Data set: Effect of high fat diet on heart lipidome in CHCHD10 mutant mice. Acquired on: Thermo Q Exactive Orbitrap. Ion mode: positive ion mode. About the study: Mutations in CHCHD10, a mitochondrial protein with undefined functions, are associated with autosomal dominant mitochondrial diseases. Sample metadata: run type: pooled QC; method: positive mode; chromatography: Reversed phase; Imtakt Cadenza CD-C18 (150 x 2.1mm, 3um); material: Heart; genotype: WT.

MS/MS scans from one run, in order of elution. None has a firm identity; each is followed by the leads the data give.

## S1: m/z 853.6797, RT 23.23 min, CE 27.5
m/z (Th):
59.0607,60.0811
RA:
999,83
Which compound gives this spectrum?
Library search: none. No confident formula. By mass alone: 60.0811 C3H10N+, 59.0607 C2H7N2+.

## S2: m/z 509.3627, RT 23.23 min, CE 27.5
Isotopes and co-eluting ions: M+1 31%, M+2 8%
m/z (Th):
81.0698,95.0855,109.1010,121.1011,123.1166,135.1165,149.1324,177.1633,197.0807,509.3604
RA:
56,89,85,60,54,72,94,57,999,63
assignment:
C6H9+,C7H11+,C8H13+,C9H13+,C9H15+,C10H15+,C11H17+,C13H21+,C10H13O4+,precursor
Best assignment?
Tentative composition C33H49O4+. (p = 0.59)

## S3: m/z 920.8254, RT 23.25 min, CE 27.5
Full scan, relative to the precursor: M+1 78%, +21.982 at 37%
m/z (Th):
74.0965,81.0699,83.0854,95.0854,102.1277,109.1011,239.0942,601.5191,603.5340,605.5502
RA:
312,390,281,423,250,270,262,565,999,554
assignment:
-,C6H9+,C6H11+,C7H11+,-,C8H13+,-,-,C39H71O4+,C39H73O4+
Which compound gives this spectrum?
Tentative composition C57H110NO7+. A better scan would help confirm this. (p = 0.86)

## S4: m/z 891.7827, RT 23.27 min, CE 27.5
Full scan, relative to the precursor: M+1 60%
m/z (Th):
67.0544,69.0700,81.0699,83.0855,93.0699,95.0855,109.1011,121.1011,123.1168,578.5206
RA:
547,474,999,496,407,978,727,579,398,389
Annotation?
Tentative composition C55H104NO7+.

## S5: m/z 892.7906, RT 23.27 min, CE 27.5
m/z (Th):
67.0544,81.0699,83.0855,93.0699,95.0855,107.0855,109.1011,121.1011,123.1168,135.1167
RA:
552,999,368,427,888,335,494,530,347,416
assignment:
C5H7+,C6H9+,C6H11+,C7H9+,C7H11+,C8H11+,C8H13+,C9H13+,C9H15+,C10H15+
Annotation?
Tentative composition C55H106NO7+. The spectrum may be mixed.

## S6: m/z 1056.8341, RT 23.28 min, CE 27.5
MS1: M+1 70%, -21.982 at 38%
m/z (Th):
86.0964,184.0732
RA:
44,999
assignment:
C5H12N+,-
Annotation?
Likely formula C64H114NO8P ([M+H]+, ion C64H115NO8P+). (p = 0.86)

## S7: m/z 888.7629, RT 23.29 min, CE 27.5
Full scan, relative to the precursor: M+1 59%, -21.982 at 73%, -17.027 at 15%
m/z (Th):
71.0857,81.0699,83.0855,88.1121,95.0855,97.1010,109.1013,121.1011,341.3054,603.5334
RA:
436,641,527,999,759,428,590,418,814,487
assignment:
C5H11+,C6H9+,C6H11+,-,C7H11+,C7H13+,C8H13+,C9H13+,C21H41O3+,C39H71O4+
Identity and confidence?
Tentative composition C55H102NO7+. A better scan would help confirm this. (p = 0.90)

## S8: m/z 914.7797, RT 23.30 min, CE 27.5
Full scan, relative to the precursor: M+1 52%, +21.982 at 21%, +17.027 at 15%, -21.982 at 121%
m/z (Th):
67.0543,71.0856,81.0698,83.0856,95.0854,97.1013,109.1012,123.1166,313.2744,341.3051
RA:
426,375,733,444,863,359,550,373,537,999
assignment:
C5H7+,C5H11+,C6H9+,C6H11+,C7H11+,C7H13+,C8H13+,C9H15+,C19H37O3+,C21H41O3+
Identity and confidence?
Composition C57H104NO7+; not identified further. A better scan would help confirm this. (p = 0.91)

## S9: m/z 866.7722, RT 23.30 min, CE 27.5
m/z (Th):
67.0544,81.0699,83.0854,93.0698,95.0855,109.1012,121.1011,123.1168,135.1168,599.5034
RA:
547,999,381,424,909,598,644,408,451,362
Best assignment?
Tentative composition C53H102NO7+. The spectrum may be mixed.

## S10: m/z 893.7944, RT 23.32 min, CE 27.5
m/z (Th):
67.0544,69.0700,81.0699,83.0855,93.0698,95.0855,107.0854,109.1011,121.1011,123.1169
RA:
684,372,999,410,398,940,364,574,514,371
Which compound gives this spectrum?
Tentative composition C55H106NO7+. The spectrum may be mixed.

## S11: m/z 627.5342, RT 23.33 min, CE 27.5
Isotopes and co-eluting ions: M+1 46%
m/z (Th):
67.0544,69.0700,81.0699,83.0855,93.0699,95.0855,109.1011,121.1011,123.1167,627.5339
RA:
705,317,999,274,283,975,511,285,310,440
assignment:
C5H7+,C5H9+,C6H9+,C6H11+,C7H9+,C7H11+,C8H13+,C9H13+,C9H15+,precursor
Best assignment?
Tentative composition C41H71O4+. (p = 0.87)

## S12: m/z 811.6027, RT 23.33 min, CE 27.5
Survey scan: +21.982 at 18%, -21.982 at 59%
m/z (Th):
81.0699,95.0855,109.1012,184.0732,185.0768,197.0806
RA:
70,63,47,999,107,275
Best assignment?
Lipid PC 38:4 (C46H84NO8P, [M+H]+); chains and positions are not fixed. The selected precursor is its M+1 isotope peak. (p = 0.91)

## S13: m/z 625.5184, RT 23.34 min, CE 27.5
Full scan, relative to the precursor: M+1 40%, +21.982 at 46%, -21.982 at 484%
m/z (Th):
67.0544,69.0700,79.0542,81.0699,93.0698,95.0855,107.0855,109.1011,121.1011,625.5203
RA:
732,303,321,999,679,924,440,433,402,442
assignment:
C5H7+,C5H9+,C6H7+,C6H9+,C7H9+,C7H11+,C8H11+,C8H13+,C9H13+,precursor
What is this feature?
Likely formula C41H70O5 ([M+H-H2O]+, ion C41H69O4+). (p = 0.86)

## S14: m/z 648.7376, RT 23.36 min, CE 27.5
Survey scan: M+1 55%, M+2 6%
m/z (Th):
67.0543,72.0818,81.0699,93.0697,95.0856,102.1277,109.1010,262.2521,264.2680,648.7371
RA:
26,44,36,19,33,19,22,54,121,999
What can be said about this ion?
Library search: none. No confident formula. By mass alone: 109.1010 C8H13+, 102.1277 C6H16N+, 95.0856 C7H11+, 93.0697 C7H9+, 81.0699 C6H9+, 67.0543 C5H7+.

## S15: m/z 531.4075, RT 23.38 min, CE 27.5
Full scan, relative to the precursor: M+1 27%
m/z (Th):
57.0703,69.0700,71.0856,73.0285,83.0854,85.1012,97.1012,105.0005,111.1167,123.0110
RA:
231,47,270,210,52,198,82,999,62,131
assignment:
C4H9+,C5H9+,C5H11+,C3H5O2+,C6H11+,C6H13+,C7H13+,C3H5O2S+,C8H15+,C3H7O3S+
Best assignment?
Likely CCCCCCCCCCCCOC(=O)CCSCCC(=O)OCCCCCCC(O)CCCCC or a close isomer (C30H58O5S, [M+H]+). (p = 0.87).
Possible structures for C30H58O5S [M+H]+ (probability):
  Didodecyl 3,3'-sulphinylbispropionate, CCCCCCCCCCCCOC(=O)CC[S+]([O-])CCC(=O)OCCCCCCCCCCCC, p=30%
  CCCCCCCCCCCCOC(=O)CCSCCC(=O)OCCCCCCC(O)CCCCC, p=5%
  CCCCCCCCCCCCOC(=O)CCSCC(O)C(=O)OCCCCCCCCCCCC, p=4%
  CC(C)CCCCCCCCCOC(=O)CC[S+]([O-])CCC(=O)OCCCCCCCCCC(C)C (in silico), p=3%
  CCCCCCCCCCCCOC(=O)CCSCCC(=O)OCCCCCCCCCCCCO (in silico), p=3%
  something else, p=55%

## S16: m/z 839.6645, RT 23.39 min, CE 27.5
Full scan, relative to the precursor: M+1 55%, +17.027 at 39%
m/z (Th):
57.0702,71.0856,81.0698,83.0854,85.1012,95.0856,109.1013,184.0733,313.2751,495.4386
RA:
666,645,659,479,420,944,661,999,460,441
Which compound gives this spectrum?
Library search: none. No confident formula. By mass alone: 109.1013 C8H13+, 95.0856 C7H11+, 85.1012 C6H13+, 83.0854 C6H11+, 81.0698 C6H9+, 71.0856 C5H11+, 57.0702 C4H9+.

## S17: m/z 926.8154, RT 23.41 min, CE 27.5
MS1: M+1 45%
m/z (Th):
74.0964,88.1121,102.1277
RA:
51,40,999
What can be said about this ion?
Tentative composition C59H108NO6+. (p = 0.87)

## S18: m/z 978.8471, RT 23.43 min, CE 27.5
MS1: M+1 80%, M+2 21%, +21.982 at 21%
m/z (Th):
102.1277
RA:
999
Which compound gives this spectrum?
Tentative composition C63H112NO6+. (p = 0.69)

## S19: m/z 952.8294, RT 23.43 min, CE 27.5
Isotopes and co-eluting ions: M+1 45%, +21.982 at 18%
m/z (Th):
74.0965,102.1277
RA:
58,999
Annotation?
Tentative composition C61H110NO6+. (p = 0.69)

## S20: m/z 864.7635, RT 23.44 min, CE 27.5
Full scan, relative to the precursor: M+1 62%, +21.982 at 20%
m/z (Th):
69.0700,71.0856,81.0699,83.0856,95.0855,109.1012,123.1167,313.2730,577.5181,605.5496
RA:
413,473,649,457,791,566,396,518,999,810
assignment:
C5H9+,C5H11+,C6H9+,C6H11+,C7H11+,C8H13+,C9H15+,C19H37O3+,C37H69O4+,C39H73O4+
Annotation?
Tentative composition C53H102NO7+. A better scan would help confirm this. (p = 0.90)

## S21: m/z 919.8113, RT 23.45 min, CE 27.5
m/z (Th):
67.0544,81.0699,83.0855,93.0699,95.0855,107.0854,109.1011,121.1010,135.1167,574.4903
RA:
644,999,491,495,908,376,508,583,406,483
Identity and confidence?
Tentative composition C57H108NO7+. The spectrum may be mixed.

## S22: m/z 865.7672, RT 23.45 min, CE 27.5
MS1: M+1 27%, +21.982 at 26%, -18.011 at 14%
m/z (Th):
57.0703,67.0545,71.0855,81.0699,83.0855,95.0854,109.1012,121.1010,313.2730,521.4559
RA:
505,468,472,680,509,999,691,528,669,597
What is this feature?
Tentative composition C53H102NO7+. The selected precursor is its M+1 isotope peak. (p = 0.90)

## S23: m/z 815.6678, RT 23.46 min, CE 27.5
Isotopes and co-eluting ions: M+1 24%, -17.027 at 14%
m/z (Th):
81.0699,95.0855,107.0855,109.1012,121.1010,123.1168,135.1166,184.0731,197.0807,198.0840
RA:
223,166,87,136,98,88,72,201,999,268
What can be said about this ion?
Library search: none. No confident formula. By mass alone: 135.1166 C10H15+, 123.1168 C9H15+, 121.1010 C9H13+, 109.1012 C8H13+, 107.0855 C8H11+, 95.0855 C7H11+, 81.0699 C6H9+.

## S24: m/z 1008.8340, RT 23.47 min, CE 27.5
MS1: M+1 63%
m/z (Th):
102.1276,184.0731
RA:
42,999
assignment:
C6H16N+,-
Annotation?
Likely the lipid PC 52:3 (C60H114NO8P, [M+H]+). (p = 0.72)

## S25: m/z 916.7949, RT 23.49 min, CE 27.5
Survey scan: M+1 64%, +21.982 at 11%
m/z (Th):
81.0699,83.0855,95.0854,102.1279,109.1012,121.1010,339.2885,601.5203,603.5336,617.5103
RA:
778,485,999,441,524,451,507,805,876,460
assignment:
C6H9+,C6H11+,C7H11+,-,C8H13+,C9H13+,C21H39O3+,C39H69O4+,C39H71O4+,-
What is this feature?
Tentative composition C57H106NO7+. (p = 0.86)

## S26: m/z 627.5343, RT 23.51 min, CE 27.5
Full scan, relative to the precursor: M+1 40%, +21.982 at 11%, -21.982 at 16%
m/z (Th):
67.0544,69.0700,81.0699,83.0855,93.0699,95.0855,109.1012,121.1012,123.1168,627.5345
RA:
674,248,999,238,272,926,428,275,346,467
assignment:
C5H7+,C5H9+,C6H9+,C6H11+,C7H9+,C7H11+,C8H13+,C9H13+,C9H15+,precursor
What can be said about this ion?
Tentative composition C41H71O4+. Likely class: Glycerolipids. (p = 0.87)

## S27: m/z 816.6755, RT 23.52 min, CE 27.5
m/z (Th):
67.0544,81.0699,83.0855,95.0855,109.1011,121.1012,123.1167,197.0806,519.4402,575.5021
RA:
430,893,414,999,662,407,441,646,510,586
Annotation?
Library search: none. No confident formula. By mass alone: 123.1167 C9H15+, 121.1012 C9H13+, 109.1011 C8H13+, 95.0855 C7H11+, 83.0855 C6H11+, 81.0699 C6H9+, 67.0544 C5H7+. The spectrum may be mixed.

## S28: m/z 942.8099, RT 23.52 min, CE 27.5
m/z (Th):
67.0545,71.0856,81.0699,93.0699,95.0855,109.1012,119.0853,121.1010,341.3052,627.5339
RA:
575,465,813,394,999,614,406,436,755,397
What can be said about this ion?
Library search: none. No confident formula. By mass alone: 121.1010 C9H13+, 119.0853 C9H11+, 109.1012 C8H13+, 95.0855 C7H11+, 93.0699 C7H9+, 81.0699 C6H9+, 71.0856 C5H11+, 67.0545 C5H7+. The spectrum may be mixed.

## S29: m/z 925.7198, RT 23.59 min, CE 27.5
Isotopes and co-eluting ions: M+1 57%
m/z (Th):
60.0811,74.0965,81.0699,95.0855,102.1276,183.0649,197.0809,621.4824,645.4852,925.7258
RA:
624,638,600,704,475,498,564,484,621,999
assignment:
-,-,C6H9+,C7H11+,-,C9H11O4+,C10H13O4+,C39H66NaO4+,-,precursor
Annotation?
Tentative composition C59H98NaO6+.

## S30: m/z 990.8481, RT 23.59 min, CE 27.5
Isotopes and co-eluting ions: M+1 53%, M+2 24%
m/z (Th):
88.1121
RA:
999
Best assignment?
Tentative composition C64H112NO6+. This spectrum alone may not be enough to confirm it. (p = 0.66)

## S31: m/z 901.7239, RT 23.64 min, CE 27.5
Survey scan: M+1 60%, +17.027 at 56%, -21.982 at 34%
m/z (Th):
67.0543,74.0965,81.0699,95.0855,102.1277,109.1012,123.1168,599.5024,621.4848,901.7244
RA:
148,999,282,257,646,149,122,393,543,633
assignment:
C5H7+,-,C6H9+,C7H11+,-,C8H13+,C9H15+,-,-,precursor
What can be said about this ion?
Tentative composition C57H98NaO6+. (p = 0.76)

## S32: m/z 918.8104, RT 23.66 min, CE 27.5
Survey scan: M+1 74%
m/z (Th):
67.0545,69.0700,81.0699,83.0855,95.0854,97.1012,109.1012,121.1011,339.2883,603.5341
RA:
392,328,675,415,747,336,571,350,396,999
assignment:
C5H7+,C5H9+,C6H9+,C6H11+,C7H11+,C7H13+,C8H13+,C9H13+,C21H39O3+,C39H71O4+
Best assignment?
Tentative composition C57H108NO7+. (p = 0.80)

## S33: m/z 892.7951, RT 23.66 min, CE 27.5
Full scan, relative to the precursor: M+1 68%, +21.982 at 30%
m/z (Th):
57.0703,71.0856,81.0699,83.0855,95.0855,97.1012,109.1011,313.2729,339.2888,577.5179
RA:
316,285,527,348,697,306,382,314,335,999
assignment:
C4H9+,C5H11+,C6H9+,C6H11+,C7H11+,C7H13+,C8H13+,C19H37O3+,C21H39O3+,C37H69O4+
Best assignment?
Tentative composition C55H106NO7+.

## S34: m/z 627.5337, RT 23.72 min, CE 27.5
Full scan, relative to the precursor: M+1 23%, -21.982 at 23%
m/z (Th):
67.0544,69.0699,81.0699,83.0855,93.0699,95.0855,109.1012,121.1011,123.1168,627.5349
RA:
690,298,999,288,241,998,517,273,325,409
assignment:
C5H7+,C5H9+,C6H9+,C6H11+,C7H9+,C7H11+,C8H13+,C9H13+,C9H15+,precursor
Best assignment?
Tentative composition C41H71O4+. (p = 0.87)
